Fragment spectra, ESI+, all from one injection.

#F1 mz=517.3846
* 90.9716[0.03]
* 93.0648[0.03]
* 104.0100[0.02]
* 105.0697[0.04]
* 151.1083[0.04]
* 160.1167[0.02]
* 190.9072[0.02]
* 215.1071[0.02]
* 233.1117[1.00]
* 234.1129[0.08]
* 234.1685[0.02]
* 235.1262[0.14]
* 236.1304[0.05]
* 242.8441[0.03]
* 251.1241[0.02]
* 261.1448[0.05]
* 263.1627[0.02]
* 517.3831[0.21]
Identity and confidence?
Tentative composition C30H54NaO5+. Another ion of the same compound would help confirm this. Much of the strong signal is not assigned to this ion. tR 10.3 min.

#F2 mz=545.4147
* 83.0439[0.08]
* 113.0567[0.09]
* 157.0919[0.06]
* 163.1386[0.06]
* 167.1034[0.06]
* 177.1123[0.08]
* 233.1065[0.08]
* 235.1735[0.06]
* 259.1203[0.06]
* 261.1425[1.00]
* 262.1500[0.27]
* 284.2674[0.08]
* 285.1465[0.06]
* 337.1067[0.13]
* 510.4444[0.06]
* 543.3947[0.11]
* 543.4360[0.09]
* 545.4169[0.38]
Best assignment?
Tentative composition C32H58NaO5+. A better scan would help confirm this. Much of the strong signal is not assigned to this ion. tR 10.4 min.

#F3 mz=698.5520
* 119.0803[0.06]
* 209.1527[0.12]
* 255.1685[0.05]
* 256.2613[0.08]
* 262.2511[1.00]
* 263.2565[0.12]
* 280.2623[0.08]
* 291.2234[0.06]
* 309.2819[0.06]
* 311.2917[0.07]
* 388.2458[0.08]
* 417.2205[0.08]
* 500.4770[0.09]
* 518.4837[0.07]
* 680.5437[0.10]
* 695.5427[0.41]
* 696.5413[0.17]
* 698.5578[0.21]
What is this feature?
Likely the lipid HexCer 34:2;O2 (C40H75NO8, [M+H]+). tR 10.3 min.
Fragment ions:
698.5578: precursor
680.5437: C40H74NO7+ (loss of H2O)
280.2623: C18H34NO+
262.2511: C18H32N+
209.1527: C13H21O2+

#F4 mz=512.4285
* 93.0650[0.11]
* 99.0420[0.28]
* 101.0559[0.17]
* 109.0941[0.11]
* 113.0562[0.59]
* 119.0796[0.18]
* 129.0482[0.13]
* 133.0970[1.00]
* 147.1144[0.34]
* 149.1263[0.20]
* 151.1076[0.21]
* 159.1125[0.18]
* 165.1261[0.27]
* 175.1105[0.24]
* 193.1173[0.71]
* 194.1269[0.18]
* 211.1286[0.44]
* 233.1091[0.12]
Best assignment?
Tentative composition C30H58NO5+. A better scan would help confirm this. Much of the strong signal is not assigned to this ion. tR 10.3 min.

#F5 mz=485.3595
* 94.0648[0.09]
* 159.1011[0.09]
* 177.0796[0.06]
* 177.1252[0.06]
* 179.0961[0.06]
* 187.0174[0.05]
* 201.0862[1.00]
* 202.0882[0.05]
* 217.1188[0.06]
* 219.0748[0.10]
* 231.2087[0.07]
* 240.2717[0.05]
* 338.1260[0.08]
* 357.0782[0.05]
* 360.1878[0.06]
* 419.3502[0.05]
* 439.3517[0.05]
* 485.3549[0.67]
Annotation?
Small ions: 159.1011 C8H15O3+, 94.0648 C6H8N+. tR 10.5 min.

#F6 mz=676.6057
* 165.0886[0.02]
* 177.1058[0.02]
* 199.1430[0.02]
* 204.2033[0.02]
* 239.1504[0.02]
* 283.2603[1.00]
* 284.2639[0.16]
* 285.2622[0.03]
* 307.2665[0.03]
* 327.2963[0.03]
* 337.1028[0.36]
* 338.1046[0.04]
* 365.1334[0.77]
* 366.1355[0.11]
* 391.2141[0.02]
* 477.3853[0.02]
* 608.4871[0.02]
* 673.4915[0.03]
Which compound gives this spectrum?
Tentative composition C39H82NO7+. tR 10.9 min.

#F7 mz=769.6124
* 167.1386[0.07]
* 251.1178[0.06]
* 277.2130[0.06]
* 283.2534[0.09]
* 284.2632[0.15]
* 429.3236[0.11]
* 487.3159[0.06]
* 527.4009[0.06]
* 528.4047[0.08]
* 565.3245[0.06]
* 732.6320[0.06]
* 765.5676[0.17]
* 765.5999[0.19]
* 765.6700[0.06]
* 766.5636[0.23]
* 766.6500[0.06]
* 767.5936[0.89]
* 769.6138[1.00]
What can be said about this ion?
Tentative composition C43H86NaO9+. Another ion of the same compound would help confirm this. tR 10.8 min.

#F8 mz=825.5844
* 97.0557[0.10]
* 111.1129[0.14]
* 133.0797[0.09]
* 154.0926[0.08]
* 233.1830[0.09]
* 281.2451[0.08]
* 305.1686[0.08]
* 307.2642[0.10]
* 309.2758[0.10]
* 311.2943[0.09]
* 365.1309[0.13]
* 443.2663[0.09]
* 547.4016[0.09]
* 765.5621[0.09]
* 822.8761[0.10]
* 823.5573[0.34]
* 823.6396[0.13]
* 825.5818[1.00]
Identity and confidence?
Losses from the precursor: C2H4O2 to 765.5621. tR 10.9 min.

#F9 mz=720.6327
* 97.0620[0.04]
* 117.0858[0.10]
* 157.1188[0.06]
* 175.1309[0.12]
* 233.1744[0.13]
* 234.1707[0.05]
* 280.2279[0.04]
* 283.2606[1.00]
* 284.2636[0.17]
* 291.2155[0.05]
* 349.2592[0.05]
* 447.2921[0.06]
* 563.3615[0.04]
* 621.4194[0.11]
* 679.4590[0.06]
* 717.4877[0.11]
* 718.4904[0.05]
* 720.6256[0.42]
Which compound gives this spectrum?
Tentative composition C41H86NO8+. A better scan would help confirm this. tR 10.7 min.

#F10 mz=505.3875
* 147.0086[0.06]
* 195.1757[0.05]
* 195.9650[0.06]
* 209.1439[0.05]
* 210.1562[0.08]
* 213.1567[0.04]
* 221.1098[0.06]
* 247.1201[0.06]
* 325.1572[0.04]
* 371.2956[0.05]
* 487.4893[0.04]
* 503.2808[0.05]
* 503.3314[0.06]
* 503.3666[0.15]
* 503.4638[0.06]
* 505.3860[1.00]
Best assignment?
Tentative composition C31H53O5+. A better scan would help confirm this. tR 10.3 min.

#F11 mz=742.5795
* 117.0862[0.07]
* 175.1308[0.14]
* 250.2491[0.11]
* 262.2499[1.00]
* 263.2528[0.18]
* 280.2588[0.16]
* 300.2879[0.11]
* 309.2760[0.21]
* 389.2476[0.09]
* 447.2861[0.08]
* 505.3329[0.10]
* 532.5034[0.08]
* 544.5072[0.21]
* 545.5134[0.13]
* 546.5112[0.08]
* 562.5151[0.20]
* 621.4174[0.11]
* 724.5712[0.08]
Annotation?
Composition C42H80NO9+; not identified further. Much of the strong signal is not assigned to this ion. tR 10.8 min.

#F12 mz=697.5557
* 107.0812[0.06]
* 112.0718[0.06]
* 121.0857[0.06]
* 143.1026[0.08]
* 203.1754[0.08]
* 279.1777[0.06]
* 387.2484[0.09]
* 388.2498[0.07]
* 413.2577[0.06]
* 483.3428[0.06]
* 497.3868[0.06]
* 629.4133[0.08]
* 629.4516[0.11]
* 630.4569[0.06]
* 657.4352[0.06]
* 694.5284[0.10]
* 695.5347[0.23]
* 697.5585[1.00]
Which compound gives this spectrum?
Small ions: 121.0857 C5H13O3+, 107.0812 C3H11N2O2+. tR 10.6 min.

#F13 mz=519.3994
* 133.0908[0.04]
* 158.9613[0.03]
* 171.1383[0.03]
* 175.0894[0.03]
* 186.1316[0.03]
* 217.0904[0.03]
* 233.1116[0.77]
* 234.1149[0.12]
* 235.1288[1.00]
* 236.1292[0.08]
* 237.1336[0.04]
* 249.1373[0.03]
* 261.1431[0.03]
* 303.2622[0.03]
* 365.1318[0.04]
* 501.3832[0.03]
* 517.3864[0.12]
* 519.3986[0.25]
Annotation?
Ranked ion formulas (unconfirmed): C27H55N2O7+ (score 0.13, explains 65%). tR 10.3 min.

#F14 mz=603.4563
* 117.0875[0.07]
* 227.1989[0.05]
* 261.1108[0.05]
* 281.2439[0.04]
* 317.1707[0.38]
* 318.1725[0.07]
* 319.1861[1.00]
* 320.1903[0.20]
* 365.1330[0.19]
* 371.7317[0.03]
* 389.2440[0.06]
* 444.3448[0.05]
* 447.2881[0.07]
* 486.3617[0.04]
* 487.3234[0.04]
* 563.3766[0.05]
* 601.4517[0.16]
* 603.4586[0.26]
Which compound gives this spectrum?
Tentative composition C35H64NaO6+. tR 11.0 min.
Fragment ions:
319.1861: C17H28NaO4+
317.1707: C17H26NaO4+
227.1989: C14H27O2+
Candidates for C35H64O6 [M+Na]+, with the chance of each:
Giganin, CCCCCCCCCCCCCCC(O)C(O)CCC=CCCC(O)CCCCCC(O)CC1=CC(C)OC1=O 0.10
Murisolin, CCCCCCCCCCCCC(O)C1CCC(C(O)CCCCCCCCCCC(O)CC2=CC(C)OC2=O)O1 0.05
CCCCCCCCCCCCCCC(O)C1CC(O)C(CCCCCCCCCC(O)CC2=CC(C)OC2=O)O1 0.04
Corossoline, CCCCCCCCCCCCC(O)C1CCC(C(O)CCCCC(O)CCCCCCCC2=CC(C)OC2=O)O1 0.04
Longifolicin, CCCCCCCCCCCCCCC(O)C1CCC(C(O)CCC(O)CCCCCCCC2=CC(C)OC2=O)O1 0.03
other 0.74

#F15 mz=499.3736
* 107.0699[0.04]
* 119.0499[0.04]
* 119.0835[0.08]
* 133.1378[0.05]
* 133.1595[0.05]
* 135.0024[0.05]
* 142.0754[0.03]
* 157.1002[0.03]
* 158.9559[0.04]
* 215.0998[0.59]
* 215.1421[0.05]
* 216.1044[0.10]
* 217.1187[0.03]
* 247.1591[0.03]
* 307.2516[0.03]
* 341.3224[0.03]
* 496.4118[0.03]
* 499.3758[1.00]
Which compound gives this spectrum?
Tentative composition C30H52NaO4+. tR 10.8 min.

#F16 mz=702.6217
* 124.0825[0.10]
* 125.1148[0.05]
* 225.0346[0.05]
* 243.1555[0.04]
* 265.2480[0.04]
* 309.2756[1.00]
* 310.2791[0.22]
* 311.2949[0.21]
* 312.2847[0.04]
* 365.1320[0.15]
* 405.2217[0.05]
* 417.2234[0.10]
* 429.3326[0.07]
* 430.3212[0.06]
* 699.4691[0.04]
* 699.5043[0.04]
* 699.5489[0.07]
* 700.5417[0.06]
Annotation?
Tentative composition C41H84NO7+. Another ion of the same compound would help confirm this. Much of the strong signal is not assigned to this ion. tR 10.8 min.

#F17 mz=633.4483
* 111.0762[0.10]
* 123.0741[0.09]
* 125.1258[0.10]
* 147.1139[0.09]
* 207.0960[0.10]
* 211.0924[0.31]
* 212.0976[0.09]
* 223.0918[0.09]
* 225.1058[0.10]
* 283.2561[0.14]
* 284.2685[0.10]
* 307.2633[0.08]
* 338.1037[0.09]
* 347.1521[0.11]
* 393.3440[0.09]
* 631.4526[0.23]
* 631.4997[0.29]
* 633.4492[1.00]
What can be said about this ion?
Tentative composition C39H62NaO5+. Another ion of the same compound would help confirm this. tR 10.3 min.

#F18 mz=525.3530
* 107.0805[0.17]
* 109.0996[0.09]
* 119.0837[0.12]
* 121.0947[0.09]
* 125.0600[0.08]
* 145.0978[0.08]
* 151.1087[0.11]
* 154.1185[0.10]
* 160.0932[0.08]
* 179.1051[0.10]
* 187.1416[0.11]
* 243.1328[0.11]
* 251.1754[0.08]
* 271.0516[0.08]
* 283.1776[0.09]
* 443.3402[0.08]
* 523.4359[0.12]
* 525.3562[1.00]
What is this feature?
Tentative composition C31H50NaO5+. A better scan would help confirm this. tR 10.7 min.

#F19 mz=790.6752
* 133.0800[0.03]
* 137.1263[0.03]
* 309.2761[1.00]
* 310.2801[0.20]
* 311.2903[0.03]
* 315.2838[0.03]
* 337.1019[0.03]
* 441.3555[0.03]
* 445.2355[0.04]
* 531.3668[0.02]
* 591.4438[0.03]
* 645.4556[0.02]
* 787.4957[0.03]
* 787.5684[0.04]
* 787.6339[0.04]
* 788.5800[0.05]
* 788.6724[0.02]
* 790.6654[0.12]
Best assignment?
Tentative composition C45H92NO9+. A better scan would help confirm this. tR 10.8 min.

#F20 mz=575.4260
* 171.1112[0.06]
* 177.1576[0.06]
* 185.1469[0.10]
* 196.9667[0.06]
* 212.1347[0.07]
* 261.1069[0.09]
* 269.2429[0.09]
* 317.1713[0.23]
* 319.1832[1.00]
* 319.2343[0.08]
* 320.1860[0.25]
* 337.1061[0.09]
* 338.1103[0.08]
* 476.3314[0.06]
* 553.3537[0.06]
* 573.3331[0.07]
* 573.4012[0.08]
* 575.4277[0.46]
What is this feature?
Tentative composition C35H59O6+. A better scan would help confirm this. Much of the strong signal is not assigned to this ion. tR 10.3 min.

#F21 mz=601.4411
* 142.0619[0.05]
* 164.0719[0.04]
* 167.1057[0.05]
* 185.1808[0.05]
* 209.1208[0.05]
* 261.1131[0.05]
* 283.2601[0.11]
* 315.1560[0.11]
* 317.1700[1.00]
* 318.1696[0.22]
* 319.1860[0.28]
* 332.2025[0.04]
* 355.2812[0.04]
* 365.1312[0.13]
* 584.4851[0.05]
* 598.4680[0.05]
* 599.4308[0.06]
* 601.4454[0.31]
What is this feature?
Tentative composition C37H61O6+. A better scan would help confirm this. Much of the strong signal is not assigned to this ion. tR 10.7 min.

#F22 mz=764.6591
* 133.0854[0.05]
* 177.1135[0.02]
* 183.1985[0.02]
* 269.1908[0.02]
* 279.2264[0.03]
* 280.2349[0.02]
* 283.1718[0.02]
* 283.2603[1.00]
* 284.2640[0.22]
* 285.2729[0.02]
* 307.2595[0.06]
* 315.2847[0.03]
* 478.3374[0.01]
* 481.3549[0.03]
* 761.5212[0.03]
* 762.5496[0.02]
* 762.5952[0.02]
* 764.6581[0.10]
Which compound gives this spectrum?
Tentative composition C43H90NO9+. A better scan would help confirm this. tR 10.7 min.

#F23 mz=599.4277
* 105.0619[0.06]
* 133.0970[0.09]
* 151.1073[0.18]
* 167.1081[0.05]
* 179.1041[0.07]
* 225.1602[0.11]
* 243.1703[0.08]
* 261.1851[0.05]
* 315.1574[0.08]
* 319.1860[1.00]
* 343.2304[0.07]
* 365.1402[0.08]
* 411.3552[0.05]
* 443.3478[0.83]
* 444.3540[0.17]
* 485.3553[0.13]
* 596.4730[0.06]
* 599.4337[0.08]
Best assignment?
Tentative composition C37H59O6+. A better scan would help confirm this. Much of the strong signal is not assigned to this ion. tR 11.1 min.

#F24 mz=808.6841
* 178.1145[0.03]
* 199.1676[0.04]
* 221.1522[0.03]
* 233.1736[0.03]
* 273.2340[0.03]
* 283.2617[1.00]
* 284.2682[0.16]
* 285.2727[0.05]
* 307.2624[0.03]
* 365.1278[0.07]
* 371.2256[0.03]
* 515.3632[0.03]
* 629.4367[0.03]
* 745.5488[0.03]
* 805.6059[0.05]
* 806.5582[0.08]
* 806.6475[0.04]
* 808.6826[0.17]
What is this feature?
[M+NH4]+ of C45H90O10; a weak lead is CCCCCCCCCCCCCCCC(=O)OCCOCCOCCOCCOCCOCCOCCOCCOCCCCCCCCCCCCC or something close to it. A better scan would help confirm this. tR 10.5 min.
Fragment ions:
808.6826: precursor
283.2617: C18H35O2+
Candidates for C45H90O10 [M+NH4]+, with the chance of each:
CCCCCCCCCCCCCCCC(=O)OCCOCCOCCOCCOCCOCCOCCOCCOCCCCCCCCCCCCC 0.70
other 0.30

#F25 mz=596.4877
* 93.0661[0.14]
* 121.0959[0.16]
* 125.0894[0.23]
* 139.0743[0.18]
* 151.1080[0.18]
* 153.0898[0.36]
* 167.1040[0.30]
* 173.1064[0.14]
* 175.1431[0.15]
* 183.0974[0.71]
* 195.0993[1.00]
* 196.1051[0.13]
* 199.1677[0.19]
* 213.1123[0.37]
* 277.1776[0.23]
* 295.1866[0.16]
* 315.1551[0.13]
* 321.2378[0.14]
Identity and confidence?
Composition C35H66NO6+; not identified further. A better scan would help confirm this. Much of the strong signal is not assigned to this ion. tR 10.7 min.

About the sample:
Sample origin: Homo sapiens
Acquired on: maXis
Study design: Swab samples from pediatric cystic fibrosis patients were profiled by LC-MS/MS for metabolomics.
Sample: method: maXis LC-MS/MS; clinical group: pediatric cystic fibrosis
Data set: Pediatric CF samples
